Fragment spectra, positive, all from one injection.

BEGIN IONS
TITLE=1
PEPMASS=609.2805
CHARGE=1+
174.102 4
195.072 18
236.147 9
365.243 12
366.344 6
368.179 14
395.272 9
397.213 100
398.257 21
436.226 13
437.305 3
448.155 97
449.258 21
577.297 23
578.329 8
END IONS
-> Tentatively Reserpine, COC(=O)C1C2CC3c4[nH]c5cc(OC)ccc5c4CCN3CC2CC(OC(=O)c2cc(OC)c(OC)c(OC)c2)C1OC (C33H40N2O9, [M+H]+). Likely class: Corynanthean-type alkaloids. Estimated probability 0.56. Observed at 10.9 min. CE 35.
Peaks:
365.243 = C20H33N2O4+
436.226 = C30H30NO2+
449.258 = C31H33N2O+
Chance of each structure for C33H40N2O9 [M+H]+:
Reserpine, COC(=O)C1C2CC3c4[nH]c5cc(OC)ccc5c4CCN3CC2CC(OC(=O)c2cc(OC)c(OC)c(OC)c2)C1OC (0.56)
Methoserpidine, COC(=O)C1C2CC3c4[nH]c5ccc(OC)cc5c4CCN3CC2CC(OC(=O)c2cc(OC)c(OC)c(OC)c2)C1OC (0.06)
something else (0.38)

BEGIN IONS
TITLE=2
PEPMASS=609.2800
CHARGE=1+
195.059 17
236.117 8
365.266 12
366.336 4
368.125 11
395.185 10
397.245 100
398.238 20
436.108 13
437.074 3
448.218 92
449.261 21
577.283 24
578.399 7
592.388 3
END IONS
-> The ion is C33H41N2O9+. This scan alone may not settle the call. Observed at 10.9 min. CE 35.

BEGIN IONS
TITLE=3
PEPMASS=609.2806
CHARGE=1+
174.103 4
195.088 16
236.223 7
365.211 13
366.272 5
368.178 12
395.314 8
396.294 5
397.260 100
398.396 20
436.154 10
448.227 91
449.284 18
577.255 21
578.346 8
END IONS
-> The ion is C33H41N2O9+. This scan alone may not settle the call. Estimated probability 0.98. Observed at 11.0 min. CE 35.
Peaks:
448.227 = C31H30NO2+
449.284 = C28H37N2O3+
577.255 = C32H37N2O8+ (CH4O lost)

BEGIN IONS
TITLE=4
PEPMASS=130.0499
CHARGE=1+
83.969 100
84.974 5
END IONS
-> Best ion formula, uncertain: C5H8NO3+. This scan alone may not settle the call. Some main peaks are unassigned, so the spectrum may be mixed. Observed at 11.0 min. CE 35.

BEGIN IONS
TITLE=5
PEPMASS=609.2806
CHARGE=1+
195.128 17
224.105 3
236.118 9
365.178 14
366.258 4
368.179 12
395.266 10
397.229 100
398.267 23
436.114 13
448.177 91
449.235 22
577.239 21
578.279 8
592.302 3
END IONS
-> Tentatively Reserpine, COC(=O)C1C2CC3c4[nH]c5cc(OC)ccc5c4CCN3CC2CC(OC(=O)c2cc(OC)c(OC)c(OC)c2)C1OC (C33H40N2O9, [M+H]+). This scan alone may not settle the call. Estimated probability 0.52. Observed at 11.0 min. CE 35.
Peaks:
397.229 = C27H29N2O+
448.177 = C26H26NO6+
Chance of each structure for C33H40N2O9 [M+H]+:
Reserpine, COC(=O)C1C2CC3c4[nH]c5cc(OC)ccc5c4CCN3CC2CC(OC(=O)c2cc(OC)c(OC)c(OC)c2)C1OC (0.52)
Methoserpidine, COC(=O)C1C2CC3c4[nH]c5ccc(OC)cc5c4CCN3CC2CC(OC(=O)c2cc(OC)c(OC)c(OC)c2)C1OC (0.09)
something else (0.39)

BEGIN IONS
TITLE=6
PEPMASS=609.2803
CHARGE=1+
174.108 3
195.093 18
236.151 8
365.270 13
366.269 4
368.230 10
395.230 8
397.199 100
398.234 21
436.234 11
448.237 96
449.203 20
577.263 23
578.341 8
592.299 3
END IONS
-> Tentatively Reserpine, COC(=O)C1C2CC3c4[nH]c5cc(OC)ccc5c4CCN3CC2CC(OC(=O)c2cc(OC)c(OC)c(OC)c2)C1OC (C33H40N2O9, [M+H]+). This scan alone may not settle the call. Estimated probability 0.66. Observed at 11.0 min. CE 35.
Peaks:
195.093 = C13H11N2+
398.234 = C24H32NO4+
436.234 = C23H34NO7+
Chance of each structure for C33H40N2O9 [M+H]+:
Reserpine, COC(=O)C1C2CC3c4[nH]c5cc(OC)ccc5c4CCN3CC2CC(OC(=O)c2cc(OC)c(OC)c(OC)c2)C1OC (0.66)
Methoserpidine, COC(=O)C1C2CC3c4[nH]c5ccc(OC)cc5c4CCN3CC2CC(OC(=O)c2cc(OC)c(OC)c(OC)c2)C1OC (0.14)
something else (0.20)

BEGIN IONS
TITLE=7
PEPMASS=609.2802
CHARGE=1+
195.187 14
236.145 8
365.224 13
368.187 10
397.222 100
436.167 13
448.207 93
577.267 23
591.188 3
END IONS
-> Best ion formula, uncertain: C33H41N2O9+. This scan alone may not settle the call. Estimated probability 0.67. Observed at 11.0 min. CE 35.
Peaks:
195.187 = C12H23N2+
236.145 = C17H18N+
368.187 = C22H26NO4+
397.222 = C21H33O7+
Chance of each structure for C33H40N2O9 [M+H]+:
Reserpine, COC(=O)C1C2CC3c4[nH]c5cc(OC)ccc5c4CCN3CC2CC(OC(=O)c2cc(OC)c(OC)c(OC)c2)C1OC (0.30)
Methoserpidine, COC(=O)C1C2CC3c4[nH]c5ccc(OC)cc5c4CCN3CC2CC(OC(=O)c2cc(OC)c(OC)c(OC)c2)C1OC (0.10)
something else (0.60)

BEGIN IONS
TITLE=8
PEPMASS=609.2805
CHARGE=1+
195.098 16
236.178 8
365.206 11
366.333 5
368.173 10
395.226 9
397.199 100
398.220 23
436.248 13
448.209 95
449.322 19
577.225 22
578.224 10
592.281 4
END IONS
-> Tentatively Reserpine, COC(=O)C1C2CC3c4[nH]c5cc(OC)ccc5c4CCN3CC2CC(OC(=O)c2cc(OC)c(OC)c(OC)c2)C1OC (C33H40N2O9, [M+H]+). This scan alone may not settle the call. Estimated probability 0.63. Observed at 11.1 min. CE 35.
Peaks:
195.098 = C6H15N2O5+
365.206 = C19H29N2O5+
368.173 = C18H26NO7+
436.248 = C27H34NO4+
Chance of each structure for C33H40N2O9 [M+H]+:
Reserpine, COC(=O)C1C2CC3c4[nH]c5cc(OC)ccc5c4CCN3CC2CC(OC(=O)c2cc(OC)c(OC)c(OC)c2)C1OC (0.63)
Methoserpidine, COC(=O)C1C2CC3c4[nH]c5ccc(OC)cc5c4CCN3CC2CC(OC(=O)c2cc(OC)c(OC)c(OC)c2)C1OC (0.14)
something else (0.23)

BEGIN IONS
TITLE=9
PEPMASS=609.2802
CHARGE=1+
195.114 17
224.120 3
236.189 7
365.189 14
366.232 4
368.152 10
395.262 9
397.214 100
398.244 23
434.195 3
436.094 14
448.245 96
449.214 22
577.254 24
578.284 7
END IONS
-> Tentatively Reserpine, COC(=O)C1C2CC3c4[nH]c5cc(OC)ccc5c4CCN3CC2CC(OC(=O)c2cc(OC)c(OC)c(OC)c2)C1OC (C33H40N2O9, [M+H]+). Likely class: Corynanthean-type alkaloids. Estimated probability 0.56. Observed at 11.1 min. CE 35.
Peaks:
195.114 = C10H15N2O2+
577.254 = C32H37N2O8+ (CH4O lost)
Chance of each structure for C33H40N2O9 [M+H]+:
Reserpine, COC(=O)C1C2CC3c4[nH]c5cc(OC)ccc5c4CCN3CC2CC(OC(=O)c2cc(OC)c(OC)c(OC)c2)C1OC (0.56)
Methoserpidine, COC(=O)C1C2CC3c4[nH]c5ccc(OC)cc5c4CCN3CC2CC(OC(=O)c2cc(OC)c(OC)c(OC)c2)C1OC (0.13)
something else (0.31)

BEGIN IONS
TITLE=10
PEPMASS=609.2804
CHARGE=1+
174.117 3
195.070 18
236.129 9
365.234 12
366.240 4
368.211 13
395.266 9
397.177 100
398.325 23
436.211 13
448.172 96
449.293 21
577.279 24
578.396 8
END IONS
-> Tentatively Reserpine, COC(=O)C1C2CC3c4[nH]c5cc(OC)ccc5c4CCN3CC2CC(OC(=O)c2cc(OC)c(OC)c(OC)c2)C1OC (C33H40N2O9, [M+H]+). This scan alone may not settle the call. Estimated probability 0.52. Observed at 11.1 min. CE 35.
Peaks:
236.129 = C13H18NO3+
365.234 = C21H33O5+
436.211 = C26H30NO5+
Chance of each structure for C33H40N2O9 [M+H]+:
Reserpine, COC(=O)C1C2CC3c4[nH]c5cc(OC)ccc5c4CCN3CC2CC(OC(=O)c2cc(OC)c(OC)c(OC)c2)C1OC (0.52)
Methoserpidine, COC(=O)C1C2CC3c4[nH]c5ccc(OC)cc5c4CCN3CC2CC(OC(=O)c2cc(OC)c(OC)c(OC)c2)C1OC (0.09)
something else (0.39)

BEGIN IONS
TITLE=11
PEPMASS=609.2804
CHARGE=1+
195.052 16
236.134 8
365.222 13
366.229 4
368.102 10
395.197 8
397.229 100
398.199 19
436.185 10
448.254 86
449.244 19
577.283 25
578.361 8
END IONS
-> Tentatively Reserpine, COC(=O)C1C2CC3c4[nH]c5cc(OC)ccc5c4CCN3CC2CC(OC(=O)c2cc(OC)c(OC)c(OC)c2)C1OC (C33H40N2O9, [M+H]+). This scan alone may not settle the call. Estimated probability 0.52. Observed at 11.2 min. CE 35.
Peaks:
195.052 = C6H11O7+
365.222 = C23H29N2O2+
366.229 = C20H32NO5+
397.229 = C27H29N2O+
Chance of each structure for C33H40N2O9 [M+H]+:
Reserpine, COC(=O)C1C2CC3c4[nH]c5cc(OC)ccc5c4CCN3CC2CC(OC(=O)c2cc(OC)c(OC)c(OC)c2)C1OC (0.52)
Methoserpidine, COC(=O)C1C2CC3c4[nH]c5ccc(OC)cc5c4CCN3CC2CC(OC(=O)c2cc(OC)c(OC)c(OC)c2)C1OC (0.09)
something else (0.39)

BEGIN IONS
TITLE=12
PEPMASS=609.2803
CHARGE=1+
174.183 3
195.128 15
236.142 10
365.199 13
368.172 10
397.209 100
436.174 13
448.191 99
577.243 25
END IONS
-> Tentatively Reserpine, COC(=O)C1C2CC3c4[nH]c5cc(OC)ccc5c4CCN3CC2CC(OC(=O)c2cc(OC)c(OC)c(OC)c2)C1OC (C33H40N2O9, [M+H]+). This scan alone may not settle the call. Estimated probability 0.63. Observed at 11.2 min. CE 35.
Peaks:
236.142 = C17H18N+
368.172 = C18H26NO7+
436.174 = C25H26NO6+
448.191 = C30H26NO3+
Chance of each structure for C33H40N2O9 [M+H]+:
Reserpine, COC(=O)C1C2CC3c4[nH]c5cc(OC)ccc5c4CCN3CC2CC(OC(=O)c2cc(OC)c(OC)c(OC)c2)C1OC (0.63)
Methoserpidine, COC(=O)C1C2CC3c4[nH]c5ccc(OC)cc5c4CCN3CC2CC(OC(=O)c2cc(OC)c(OC)c(OC)c2)C1OC (0.14)
something else (0.23)

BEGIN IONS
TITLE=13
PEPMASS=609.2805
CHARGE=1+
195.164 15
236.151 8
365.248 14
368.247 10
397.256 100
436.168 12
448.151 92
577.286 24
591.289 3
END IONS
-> Best ion formula, uncertain: C33H41N2O9+. This scan alone may not settle the call. Observed at 11.2 min. CE 35.

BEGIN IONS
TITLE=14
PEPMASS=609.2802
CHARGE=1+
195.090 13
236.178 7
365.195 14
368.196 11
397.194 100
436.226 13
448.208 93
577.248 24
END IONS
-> Tentatively Reserpine, COC(=O)C1C2CC3c4[nH]c5cc(OC)ccc5c4CCN3CC2CC(OC(=O)c2cc(OC)c(OC)c(OC)c2)C1OC (C33H40N2O9, [M+H]+). This scan alone may not settle the call. Estimated probability 0.51. Observed at 11.3 min. CE 35.
Peaks:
195.090 = C13H11N2+
436.226 = C30H30NO2+
Chance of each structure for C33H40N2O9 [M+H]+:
Reserpine, COC(=O)C1C2CC3c4[nH]c5cc(OC)ccc5c4CCN3CC2CC(OC(=O)c2cc(OC)c(OC)c(OC)c2)C1OC (0.51)
Methoserpidine, COC(=O)C1C2CC3c4[nH]c5ccc(OC)cc5c4CCN3CC2CC(OC(=O)c2cc(OC)c(OC)c(OC)c2)C1OC (0.07)
something else (0.42)

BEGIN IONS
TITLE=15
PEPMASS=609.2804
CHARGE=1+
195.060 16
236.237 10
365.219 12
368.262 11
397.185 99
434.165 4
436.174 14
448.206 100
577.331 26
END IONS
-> Tentatively Reserpine, COC(=O)C1C2CC3c4[nH]c5cc(OC)ccc5c4CCN3CC2CC(OC(=O)c2cc(OC)c(OC)c(OC)c2)C1OC (C33H40N2O9, [M+H]+). This scan alone may not settle the call. Estimated probability 0.50. Observed at 11.3 min. CE 35.
Peaks:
195.060 = C5H11N2O6+
236.237 = C16H30N+
397.185 = C20H29O8+
436.174 = C25H26NO6+
Chance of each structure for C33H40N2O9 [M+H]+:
Reserpine, COC(=O)C1C2CC3c4[nH]c5cc(OC)ccc5c4CCN3CC2CC(OC(=O)c2cc(OC)c(OC)c(OC)c2)C1OC (0.50)
Methoserpidine, COC(=O)C1C2CC3c4[nH]c5ccc(OC)cc5c4CCN3CC2CC(OC(=O)c2cc(OC)c(OC)c(OC)c2)C1OC (0.07)
something else (0.43)

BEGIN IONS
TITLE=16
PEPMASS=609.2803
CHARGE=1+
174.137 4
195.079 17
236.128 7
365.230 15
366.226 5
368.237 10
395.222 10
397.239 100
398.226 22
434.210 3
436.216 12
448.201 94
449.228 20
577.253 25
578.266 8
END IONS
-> Tentatively Reserpine, COC(=O)C1C2CC3c4[nH]c5cc(OC)ccc5c4CCN3CC2CC(OC(=O)c2cc(OC)c(OC)c(OC)c2)C1OC (C33H40N2O9, [M+H]+). Estimated probability 0.62. Observed at 11.3 min. CE 35.
Peaks:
195.079 = C14H11O+
236.128 = C13H18NO3+
366.226 = C20H32NO5+
368.237 = C27H30N+
395.222 = C25H31O4+
577.253 = C32H37N2O8+ (CH4O lost)
Chance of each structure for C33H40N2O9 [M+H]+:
Reserpine, COC(=O)C1C2CC3c4[nH]c5cc(OC)ccc5c4CCN3CC2CC(OC(=O)c2cc(OC)c(OC)c(OC)c2)C1OC (0.62)
Methoserpidine, COC(=O)C1C2CC3c4[nH]c5ccc(OC)cc5c4CCN3CC2CC(OC(=O)c2cc(OC)c(OC)c(OC)c2)C1OC (0.11)
something else (0.27)

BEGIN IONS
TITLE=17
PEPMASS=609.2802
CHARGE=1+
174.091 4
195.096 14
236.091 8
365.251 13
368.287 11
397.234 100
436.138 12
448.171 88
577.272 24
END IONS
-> Tentatively Reserpine, COC(=O)C1C2CC3c4[nH]c5cc(OC)ccc5c4CCN3CC2CC(OC(=O)c2cc(OC)c(OC)c(OC)c2)C1OC or a related isomer (C33H40N2O9, [M+H]+). This scan alone may not settle the call. Estimated probability 0.62. Observed at 11.4 min. CE 35.
Peaks:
195.096 = C6H15N2O5+
236.091 = C12H14NO4+
436.138 = C24H22NO7+
Chance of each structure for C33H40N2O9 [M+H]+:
Reserpine, COC(=O)C1C2CC3c4[nH]c5cc(OC)ccc5c4CCN3CC2CC(OC(=O)c2cc(OC)c(OC)c(OC)c2)C1OC (0.36)
Methoserpidine, COC(=O)C1C2CC3c4[nH]c5ccc(OC)cc5c4CCN3CC2CC(OC(=O)c2cc(OC)c(OC)c(OC)c2)C1OC (0.21)
COC(=O)C1=C(OC)C(OC(=O)c2cc(OC)c(OC)c(OC)c2)CC2CN3CCC4c5ccc(OC)cc5NC4C3CC12 (0.03)
something else (0.40)

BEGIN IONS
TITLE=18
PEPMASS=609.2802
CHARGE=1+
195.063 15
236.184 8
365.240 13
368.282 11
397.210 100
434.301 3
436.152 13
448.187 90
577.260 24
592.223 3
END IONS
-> Tentatively Reserpine, COC(=O)C1C2CC3c4[nH]c5cc(OC)ccc5c4CCN3CC2CC(OC(=O)c2cc(OC)c(OC)c(OC)c2)C1OC or a related isomer (C33H40N2O9, [M+H]+). Estimated probability 0.67. Observed at 11.5 min. CE 35.
Peaks:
195.063 = C5H11N2O6+
236.184 = C11H26NO4+
397.210 = C23H29N2O4+
577.260 = C32H37N2O8+ (CH4O lost)
Chance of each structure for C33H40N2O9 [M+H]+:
Reserpine, COC(=O)C1C2CC3c4[nH]c5cc(OC)ccc5c4CCN3CC2CC(OC(=O)c2cc(OC)c(OC)c(OC)c2)C1OC (0.44)
Methoserpidine, COC(=O)C1C2CC3c4[nH]c5ccc(OC)cc5c4CCN3CC2CC(OC(=O)c2cc(OC)c(OC)c(OC)c2)C1OC (0.26)
COC(=O)C1=C(OC)C(OC(=O)c2cc(OC)c(OC)c(OC)c2)CC2CN3CCC4c5ccc(OC)cc5NC4C3CC12 (0.03)
something else (0.27)

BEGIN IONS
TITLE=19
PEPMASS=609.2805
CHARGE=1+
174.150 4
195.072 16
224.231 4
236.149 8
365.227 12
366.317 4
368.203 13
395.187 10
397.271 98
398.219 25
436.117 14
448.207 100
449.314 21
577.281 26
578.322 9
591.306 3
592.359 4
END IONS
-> Tentatively Reserpine, COC(=O)C1C2CC3c4[nH]c5cc(OC)ccc5c4CCN3CC2CC(OC(=O)c2cc(OC)c(OC)c(OC)c2)C1OC or a related isomer (C33H40N2O9, [M+H]+). This scan alone may not settle the call. Estimated probability 0.62. Observed at 11.5 min. CE 35.
Peaks:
236.149 = C10H22NO5+
368.203 = C26H26NO+
395.187 = C24H27O5+
398.219 = C20H32NO7+
Chance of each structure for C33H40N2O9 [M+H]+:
Reserpine, COC(=O)C1C2CC3c4[nH]c5cc(OC)ccc5c4CCN3CC2CC(OC(=O)c2cc(OC)c(OC)c(OC)c2)C1OC (0.36)
Methoserpidine, COC(=O)C1C2CC3c4[nH]c5ccc(OC)cc5c4CCN3CC2CC(OC(=O)c2cc(OC)c(OC)c(OC)c2)C1OC (0.21)
COC(=O)C1=C(OC)C(OC(=O)c2cc(OC)c(OC)c(OC)c2)CC2CN3CCC4c5ccc(OC)cc5NC4C3CC12 (0.03)
something else (0.40)

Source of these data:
Species named by the depositors: Cucurbita maxima
MS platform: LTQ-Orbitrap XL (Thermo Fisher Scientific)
Run details: organism: Cucurbita maxima; isolate: KDRI2022_SE67_CM0001; tissue: fruit; treatment: raw
Dataset: LC-MS analysis of boiled squash
